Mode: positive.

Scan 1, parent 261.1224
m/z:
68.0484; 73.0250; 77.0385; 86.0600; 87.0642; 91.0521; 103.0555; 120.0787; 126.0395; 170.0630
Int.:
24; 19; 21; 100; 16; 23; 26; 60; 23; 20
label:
C4H6N+; -; C6H5+; C4H8NO+; -; -; C8H7+; -; -; -
Identity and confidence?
C14H17N2O3+; most likely C14H16N2O3 as [M+H]+. No structure assigned. (p = 0.84). Eluted at 1.1 min.
Possible structures for C14H16N2O3 [M+H]+ (probability): O=C1NC(Cc2ccccc2)C(=O)N2CCC(O)C12: 0.14 | 3S-hydroxylcyclo(S-Pro-S-Phe), O=C1NC(Cc2ccccc2)C(=O)N2C(O)CCC12: 0.06 | cyclo(-L-Phe-D-6-Hyp), O=C1C(Cc2ccccc2)N=C(O)C2(O)CCCN12: 0.04 | other: 0.76

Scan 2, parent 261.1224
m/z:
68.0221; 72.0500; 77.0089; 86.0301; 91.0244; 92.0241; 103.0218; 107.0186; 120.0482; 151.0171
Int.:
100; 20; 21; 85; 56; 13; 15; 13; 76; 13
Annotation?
Composition C14H17N2O3+; not identified further. A better scan would help confirm this. Some main peaks are unassigned, so the spectrum may be mixed. Eluted at 1.0 min.

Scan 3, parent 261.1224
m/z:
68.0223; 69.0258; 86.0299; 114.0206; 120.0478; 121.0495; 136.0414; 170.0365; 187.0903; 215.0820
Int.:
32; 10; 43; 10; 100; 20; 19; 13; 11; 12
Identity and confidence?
Composition C14H17N2O3+; not identified further. A better scan would help confirm this. Some main peaks are unassigned, so the spectrum may be mixed. Eluted at 1.0 min.

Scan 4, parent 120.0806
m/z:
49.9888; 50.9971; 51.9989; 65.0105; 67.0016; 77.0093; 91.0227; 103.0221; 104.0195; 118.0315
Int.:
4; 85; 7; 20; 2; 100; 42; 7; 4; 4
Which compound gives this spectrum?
Ion formula probably C8H10N+. A better scan would help confirm this. Some main peaks are unassigned, so the spectrum may be mixed. Eluted at 1.1 min.

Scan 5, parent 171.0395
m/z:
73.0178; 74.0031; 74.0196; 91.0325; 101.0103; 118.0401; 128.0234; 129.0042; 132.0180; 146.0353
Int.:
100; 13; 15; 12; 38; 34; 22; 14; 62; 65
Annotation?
Ion formula probably C9H8NaO2+. Another ion of the same compound would help confirm this. Some main peaks are unassigned, so the spectrum may be mixed. Eluted at 1.0 min.

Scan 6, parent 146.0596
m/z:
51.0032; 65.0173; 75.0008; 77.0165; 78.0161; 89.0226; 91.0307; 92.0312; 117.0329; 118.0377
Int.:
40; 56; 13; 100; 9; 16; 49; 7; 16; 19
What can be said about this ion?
Ion formula probably C9H8NO+. Some main peaks are unassigned, so the spectrum may be mixed. Eluted at 1.0 min.

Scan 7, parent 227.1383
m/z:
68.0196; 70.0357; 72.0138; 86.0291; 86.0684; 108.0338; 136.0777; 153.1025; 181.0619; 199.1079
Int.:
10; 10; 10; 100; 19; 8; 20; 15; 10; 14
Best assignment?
Ion formula probably C11H19N2O3+. A better scan would help confirm this. Some main peaks are unassigned, so the spectrum may be mixed. Eluted at 1.0 min.

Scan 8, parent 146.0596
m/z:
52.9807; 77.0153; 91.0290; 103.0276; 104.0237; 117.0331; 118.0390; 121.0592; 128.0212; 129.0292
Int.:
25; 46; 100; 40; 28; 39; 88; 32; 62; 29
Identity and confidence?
Ion formula probably C9H8NO+. Eluted at 1.0 min.

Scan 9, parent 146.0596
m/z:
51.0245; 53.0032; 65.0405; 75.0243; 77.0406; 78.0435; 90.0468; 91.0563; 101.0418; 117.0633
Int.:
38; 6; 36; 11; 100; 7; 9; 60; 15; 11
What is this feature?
Composition C9H8NO+; not identified further. A better scan would help confirm this. Some main peaks are unassigned, so the spectrum may be mixed. Eluted at 0.9 min.

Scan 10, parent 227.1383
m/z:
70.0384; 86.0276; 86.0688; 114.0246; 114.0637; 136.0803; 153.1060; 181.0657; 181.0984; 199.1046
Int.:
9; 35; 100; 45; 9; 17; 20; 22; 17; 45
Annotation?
Ion formula probably C11H19N2O3+. A better scan would help confirm this. Eluted at 1.0 min.

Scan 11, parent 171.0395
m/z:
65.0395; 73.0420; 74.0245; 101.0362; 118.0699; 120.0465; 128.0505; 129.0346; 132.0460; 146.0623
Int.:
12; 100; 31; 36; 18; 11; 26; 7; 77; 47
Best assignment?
Ion formula probably C9H8NaO2+. Another ion of the same compound would help confirm this. Some main peaks are unassigned, so the spectrum may be mixed. Eluted at 0.9 min.

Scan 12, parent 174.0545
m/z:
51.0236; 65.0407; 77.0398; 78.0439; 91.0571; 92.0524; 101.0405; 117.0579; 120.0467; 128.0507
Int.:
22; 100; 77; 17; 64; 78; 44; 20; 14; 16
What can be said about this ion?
C10H8NO2+; most likely C10H7NO2 as [M+H]+. No structure assigned. Some main peaks are unassigned, so the spectrum may be mixed. Eluted at 0.9 min.

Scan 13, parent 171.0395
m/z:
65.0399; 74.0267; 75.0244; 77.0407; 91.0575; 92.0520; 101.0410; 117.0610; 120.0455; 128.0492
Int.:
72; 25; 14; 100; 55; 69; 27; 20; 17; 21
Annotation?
Ion formula probably C9H8NaO2+. Another ion of the same compound would help confirm this. Some main peaks are unassigned, so the spectrum may be mixed. Eluted at 0.9 min.

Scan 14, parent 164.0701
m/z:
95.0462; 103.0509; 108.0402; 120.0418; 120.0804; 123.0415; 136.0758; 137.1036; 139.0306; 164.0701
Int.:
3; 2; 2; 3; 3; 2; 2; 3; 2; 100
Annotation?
Ion formula probably C9H10NO2+. Eluted at 1.1 min.

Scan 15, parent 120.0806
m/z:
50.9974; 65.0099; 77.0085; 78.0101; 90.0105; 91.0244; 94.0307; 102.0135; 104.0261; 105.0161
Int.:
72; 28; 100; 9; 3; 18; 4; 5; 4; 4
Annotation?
Ion formula probably C8H10N+. A better scan would help confirm this. Some main peaks are unassigned, so the spectrum may be mixed. Eluted at 1.1 min.

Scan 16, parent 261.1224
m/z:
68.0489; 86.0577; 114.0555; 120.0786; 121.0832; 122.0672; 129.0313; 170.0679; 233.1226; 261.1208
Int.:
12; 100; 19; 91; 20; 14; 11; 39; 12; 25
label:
C4H6N+; -; C5H8NO2+; -; -; -; -; -; -; C14H17N2O3+ (precursor)
Which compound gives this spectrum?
[M+H]+ of C14H16N2O3; best candidate, uncertain: cyclo(Phe-4-Hyp), O=C1C(Cc2ccccc2)N=C(O)C2CC(O)CN12. Likely class: Carboxylic acids and derivatives. (p = 0.67). Eluted at 1.1 min.
Possible structures for C14H16N2O3 [M+H]+ (probability): cyclo(Phe-4-Hyp), O=C1C(Cc2ccccc2)N=C(O)C2CC(O)CN12: 0.67 | cyclo(-L-Phe-D-6-Hyp), O=C1C(Cc2ccccc2)N=C(O)C2(O)CCCN12: 0.10 | other: 0.23

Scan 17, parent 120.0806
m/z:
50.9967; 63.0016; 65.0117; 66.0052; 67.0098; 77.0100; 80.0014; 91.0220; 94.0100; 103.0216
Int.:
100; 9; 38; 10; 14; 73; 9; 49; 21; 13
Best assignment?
Ion formula probably C8H10N+. A better scan would help confirm this. Some main peaks are unassigned, so the spectrum may be mixed. Eluted at 1.0 min.

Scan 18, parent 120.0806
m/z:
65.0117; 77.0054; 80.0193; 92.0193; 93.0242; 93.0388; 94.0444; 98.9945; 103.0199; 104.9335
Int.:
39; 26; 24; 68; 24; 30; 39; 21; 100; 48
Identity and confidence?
Ion formula probably C8H10N+. A better scan would help confirm this. Eluted at 1.0 min.

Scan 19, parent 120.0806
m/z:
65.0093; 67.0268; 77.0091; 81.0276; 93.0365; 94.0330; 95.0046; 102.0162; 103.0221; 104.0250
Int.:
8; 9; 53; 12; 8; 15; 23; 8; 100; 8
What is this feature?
Ion formula probably C8H10N+. Some main peaks are unassigned, so the spectrum may be mixed. Eluted at 1.1 min.

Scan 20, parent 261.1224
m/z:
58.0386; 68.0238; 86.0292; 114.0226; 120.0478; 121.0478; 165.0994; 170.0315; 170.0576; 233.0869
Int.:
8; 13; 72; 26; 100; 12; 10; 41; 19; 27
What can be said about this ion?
Composition C14H17N2O3+; not identified further. A better scan would help confirm this. Some main peaks are unassigned, so the spectrum may be mixed. Eluted at 1.1 min.

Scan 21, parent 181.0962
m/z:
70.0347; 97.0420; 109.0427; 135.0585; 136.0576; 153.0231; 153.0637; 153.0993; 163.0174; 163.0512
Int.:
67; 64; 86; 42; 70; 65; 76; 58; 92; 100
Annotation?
Composition C9H13N2O2+; not identified further. A better scan would help confirm this. Eluted at 1.1 min.

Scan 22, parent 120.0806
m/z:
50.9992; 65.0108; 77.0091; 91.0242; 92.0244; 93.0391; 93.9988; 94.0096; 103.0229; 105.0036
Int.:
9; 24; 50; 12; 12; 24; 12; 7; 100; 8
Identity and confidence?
Ion formula probably C8H10N+. Some main peaks are unassigned, so the spectrum may be mixed. Eluted at 1.0 min.

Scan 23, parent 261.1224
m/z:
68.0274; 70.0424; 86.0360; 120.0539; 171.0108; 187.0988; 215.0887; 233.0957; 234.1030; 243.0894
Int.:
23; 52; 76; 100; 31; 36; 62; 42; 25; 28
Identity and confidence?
Ion formula probably C14H17N2O3+. (p = 0.59). Eluted at 1.0 min.

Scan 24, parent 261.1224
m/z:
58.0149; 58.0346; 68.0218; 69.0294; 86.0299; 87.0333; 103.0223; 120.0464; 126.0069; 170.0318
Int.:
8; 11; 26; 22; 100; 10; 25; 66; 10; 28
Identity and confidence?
Composition C14H17N2O3+; not identified further. A better scan would help confirm this. Some main peaks are unassigned, so the spectrum may be mixed. Eluted at 1.1 min.

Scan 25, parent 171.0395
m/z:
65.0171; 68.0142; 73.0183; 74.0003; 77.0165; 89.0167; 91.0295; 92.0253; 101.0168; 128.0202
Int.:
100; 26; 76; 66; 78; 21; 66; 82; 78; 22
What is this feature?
Ion formula probably C9H8NaO2+. Another ion of the same compound would help confirm this. Some main peaks are unassigned, so the spectrum may be mixed. Eluted at 1.0 min.

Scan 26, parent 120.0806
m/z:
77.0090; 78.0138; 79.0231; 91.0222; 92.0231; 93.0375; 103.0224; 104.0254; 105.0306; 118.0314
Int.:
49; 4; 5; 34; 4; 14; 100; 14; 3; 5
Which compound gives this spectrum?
Ion formula probably C8H10N+. Some main peaks are unassigned, so the spectrum may be mixed. Eluted at 1.1 min.

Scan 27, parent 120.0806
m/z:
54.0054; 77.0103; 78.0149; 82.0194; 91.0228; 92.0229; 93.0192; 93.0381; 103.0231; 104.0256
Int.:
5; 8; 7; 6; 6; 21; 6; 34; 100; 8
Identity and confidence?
Ion formula probably C8H10N+. Eluted at 1.1 min.

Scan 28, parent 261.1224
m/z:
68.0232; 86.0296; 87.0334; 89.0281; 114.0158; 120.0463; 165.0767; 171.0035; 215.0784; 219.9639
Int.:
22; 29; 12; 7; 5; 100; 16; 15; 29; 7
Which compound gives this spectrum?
Ion formula probably C14H17N2O3+. A better scan would help confirm this. Eluted at 1.1 min.

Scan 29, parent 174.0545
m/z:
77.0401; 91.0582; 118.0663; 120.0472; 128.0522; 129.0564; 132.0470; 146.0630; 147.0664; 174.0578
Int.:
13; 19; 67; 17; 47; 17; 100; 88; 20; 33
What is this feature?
Composition C10H8NO2+; not identified further. A better scan would help confirm this. Eluted at 0.9 min.

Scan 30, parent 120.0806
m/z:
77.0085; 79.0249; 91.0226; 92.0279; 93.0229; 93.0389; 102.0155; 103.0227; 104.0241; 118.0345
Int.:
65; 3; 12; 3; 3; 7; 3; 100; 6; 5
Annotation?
Ion formula probably C8H10N+. Some main peaks are unassigned, so the spectrum may be mixed. Eluted at 1.1 min.

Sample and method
Source: Antarctic bacteria
Instrument: Agilent QTOF
Treatment: sodium nitroprusside (SNP)
Medium: M1
Study: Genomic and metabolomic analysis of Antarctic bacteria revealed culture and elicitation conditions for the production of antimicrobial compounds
